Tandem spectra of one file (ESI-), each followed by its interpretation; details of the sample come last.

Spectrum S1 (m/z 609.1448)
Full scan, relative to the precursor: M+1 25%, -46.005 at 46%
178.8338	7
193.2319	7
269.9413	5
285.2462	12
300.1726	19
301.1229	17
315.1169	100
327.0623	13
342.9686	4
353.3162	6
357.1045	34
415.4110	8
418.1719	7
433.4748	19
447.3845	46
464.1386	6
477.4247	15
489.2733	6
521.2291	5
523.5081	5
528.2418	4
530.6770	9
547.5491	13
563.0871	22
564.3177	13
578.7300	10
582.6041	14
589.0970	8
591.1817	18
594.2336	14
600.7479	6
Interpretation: Tentative composition C27H29O16-. Much of the strong signal is not assigned to this ion. RT 45.9 min. Energy setting: 35.

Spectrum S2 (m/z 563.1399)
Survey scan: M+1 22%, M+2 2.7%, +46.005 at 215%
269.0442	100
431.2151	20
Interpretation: The ion is C26H27O14-. A better scan would help confirm this. RT 45.9 min. Energy setting: 35.

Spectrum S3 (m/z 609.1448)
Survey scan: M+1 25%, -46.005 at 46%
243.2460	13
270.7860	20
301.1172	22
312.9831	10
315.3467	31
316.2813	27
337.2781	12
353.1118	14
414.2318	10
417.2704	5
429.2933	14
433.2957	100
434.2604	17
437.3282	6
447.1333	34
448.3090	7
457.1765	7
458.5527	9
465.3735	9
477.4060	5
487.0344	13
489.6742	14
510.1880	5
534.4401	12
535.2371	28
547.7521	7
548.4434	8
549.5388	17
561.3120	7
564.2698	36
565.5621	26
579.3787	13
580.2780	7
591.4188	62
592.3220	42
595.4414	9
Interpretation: Tentative composition C27H29O16-. Much of the strong signal is not assigned to this ion. RT 45.9 min. Energy setting: 35.

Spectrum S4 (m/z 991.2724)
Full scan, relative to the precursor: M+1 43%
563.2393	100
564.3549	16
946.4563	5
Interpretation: Tentative composition C45H51O25-. A better scan would help confirm this. RT 45.9 min. Energy setting: 35.

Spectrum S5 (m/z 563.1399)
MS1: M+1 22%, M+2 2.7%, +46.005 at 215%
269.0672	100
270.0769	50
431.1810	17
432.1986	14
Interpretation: Ion C26H27O14-, likely [M-H]- of C26H28O14; structure open. A better scan would help confirm this. RT 45.9 min. Energy setting: 35.
Peak assignments: m/z 269.0672 C12H13O7-

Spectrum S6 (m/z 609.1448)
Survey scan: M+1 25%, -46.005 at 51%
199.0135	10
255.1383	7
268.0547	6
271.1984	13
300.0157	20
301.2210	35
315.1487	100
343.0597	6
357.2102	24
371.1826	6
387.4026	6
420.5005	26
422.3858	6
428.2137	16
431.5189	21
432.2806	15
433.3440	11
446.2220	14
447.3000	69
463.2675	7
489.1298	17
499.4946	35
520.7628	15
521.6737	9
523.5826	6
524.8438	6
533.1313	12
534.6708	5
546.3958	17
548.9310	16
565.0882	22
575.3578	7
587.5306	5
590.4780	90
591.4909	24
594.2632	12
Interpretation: Tentative composition C27H29O16-. A better scan would help confirm this. Much of the strong signal is not assigned to this ion. RT 45.9 min. Energy setting: 35.

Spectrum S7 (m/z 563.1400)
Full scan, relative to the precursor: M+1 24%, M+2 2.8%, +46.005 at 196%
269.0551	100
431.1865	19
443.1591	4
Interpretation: The ion is C26H27O14-. A better scan would help confirm this. Much of the strong signal is not assigned to this ion. RT 45.9 min. Energy setting: 35.

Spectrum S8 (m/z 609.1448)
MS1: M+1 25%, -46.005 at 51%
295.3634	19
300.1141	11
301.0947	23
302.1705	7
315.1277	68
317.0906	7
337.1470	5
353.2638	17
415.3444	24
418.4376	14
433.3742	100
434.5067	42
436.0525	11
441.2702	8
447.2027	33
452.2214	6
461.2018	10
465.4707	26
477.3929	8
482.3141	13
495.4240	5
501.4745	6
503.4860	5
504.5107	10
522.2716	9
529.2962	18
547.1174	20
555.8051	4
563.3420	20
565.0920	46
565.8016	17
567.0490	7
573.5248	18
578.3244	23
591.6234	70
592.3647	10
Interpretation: Tentative composition C27H29O16-. A better scan would help confirm this. Much of the strong signal is not assigned to this ion. RT 45.9 min. Energy setting: 35.

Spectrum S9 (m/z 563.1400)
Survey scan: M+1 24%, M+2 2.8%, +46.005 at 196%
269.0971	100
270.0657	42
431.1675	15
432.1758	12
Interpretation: Ion C26H27O14-, likely [M-H]- of C26H28O14; structure open. A better scan would help confirm this. RT 46.0 min. Energy setting: 35.
Peak assignments: m/z 269.0971 C20H13O-

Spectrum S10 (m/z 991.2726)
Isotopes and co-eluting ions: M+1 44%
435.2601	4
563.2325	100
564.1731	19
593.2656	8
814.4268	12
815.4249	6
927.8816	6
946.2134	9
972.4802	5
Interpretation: Tentative composition C45H51O25-. A better scan would help confirm this. RT 46.0 min. Energy setting: 35.
Peak assignments: m/z 435.2601 C21H39O9-; m/z 563.2325 C25H39O14-

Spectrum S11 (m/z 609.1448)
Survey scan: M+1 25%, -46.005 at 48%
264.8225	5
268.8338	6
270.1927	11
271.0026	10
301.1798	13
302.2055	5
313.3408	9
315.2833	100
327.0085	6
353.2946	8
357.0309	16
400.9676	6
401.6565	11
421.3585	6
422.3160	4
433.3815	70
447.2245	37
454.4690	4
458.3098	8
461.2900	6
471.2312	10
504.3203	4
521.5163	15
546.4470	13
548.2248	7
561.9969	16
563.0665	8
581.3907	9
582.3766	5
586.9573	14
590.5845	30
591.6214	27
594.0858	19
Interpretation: Tentative composition C27H29O16-. Much of the strong signal is not assigned to this ion. RT 46.0 min. Energy setting: 35.

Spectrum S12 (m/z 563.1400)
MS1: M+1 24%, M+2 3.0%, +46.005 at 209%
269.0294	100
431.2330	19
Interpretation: Ion C26H27O14-, likely [M-H]- of C26H28O14; structure open. A better scan would help confirm this. RT 46.0 min. Energy setting: 35.
Peak assignments: m/z 269.0294 C11H9O8-

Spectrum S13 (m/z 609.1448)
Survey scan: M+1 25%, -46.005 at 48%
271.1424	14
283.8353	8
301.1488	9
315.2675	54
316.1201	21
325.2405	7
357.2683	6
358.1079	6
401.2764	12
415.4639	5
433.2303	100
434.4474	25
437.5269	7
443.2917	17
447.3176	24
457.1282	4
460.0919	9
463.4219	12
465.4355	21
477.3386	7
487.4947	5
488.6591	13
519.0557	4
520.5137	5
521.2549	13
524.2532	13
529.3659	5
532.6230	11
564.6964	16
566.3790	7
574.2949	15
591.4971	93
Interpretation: Tentative composition C27H29O16-. A better scan would help confirm this. Much of the strong signal is not assigned to this ion. RT 46.0 min. Energy setting: 35.

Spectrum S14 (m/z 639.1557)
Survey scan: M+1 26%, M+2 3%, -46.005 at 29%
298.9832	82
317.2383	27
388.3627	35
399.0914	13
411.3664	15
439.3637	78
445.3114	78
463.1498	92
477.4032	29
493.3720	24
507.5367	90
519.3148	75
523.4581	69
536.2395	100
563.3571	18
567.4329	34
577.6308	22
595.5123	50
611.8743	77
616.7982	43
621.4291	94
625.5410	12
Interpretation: Tentative composition C28H31O17-. Much of the strong signal is not assigned to this ion. RT 46.0 min. Energy setting: 35.

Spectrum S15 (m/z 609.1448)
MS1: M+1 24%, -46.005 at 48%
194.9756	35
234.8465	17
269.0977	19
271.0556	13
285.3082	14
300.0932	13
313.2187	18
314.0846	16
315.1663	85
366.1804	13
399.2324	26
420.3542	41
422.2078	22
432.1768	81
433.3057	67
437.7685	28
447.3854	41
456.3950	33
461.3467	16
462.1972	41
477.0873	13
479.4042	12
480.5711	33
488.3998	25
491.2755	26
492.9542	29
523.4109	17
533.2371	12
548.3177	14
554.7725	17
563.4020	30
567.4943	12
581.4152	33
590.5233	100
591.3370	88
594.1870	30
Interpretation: Tentative composition C27H29O16-. Much of the strong signal is not assigned to this ion. RT 46.0 min. Energy setting: 35.

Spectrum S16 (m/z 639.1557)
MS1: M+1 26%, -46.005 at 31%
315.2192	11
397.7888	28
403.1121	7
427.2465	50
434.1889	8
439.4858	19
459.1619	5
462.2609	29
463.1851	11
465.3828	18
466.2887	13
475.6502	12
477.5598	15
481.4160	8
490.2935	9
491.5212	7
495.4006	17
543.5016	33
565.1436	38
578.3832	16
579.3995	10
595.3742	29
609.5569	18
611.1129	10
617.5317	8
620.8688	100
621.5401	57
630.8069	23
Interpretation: Tentative composition C28H31O17-. Much of the strong signal is not assigned to this ion. RT 46.0 min. Energy setting: 35.

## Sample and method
Listed for the study as a whole: Petroselinum crispum, blank sample
Mass spectrometer: LTQ-FT (Thermo Fisher Scientific)
Sample metadata: cultivar: Paramount; tissue: shoot; organism: Petroselinum crispum
Dataset: LC-MS analysis of parsley
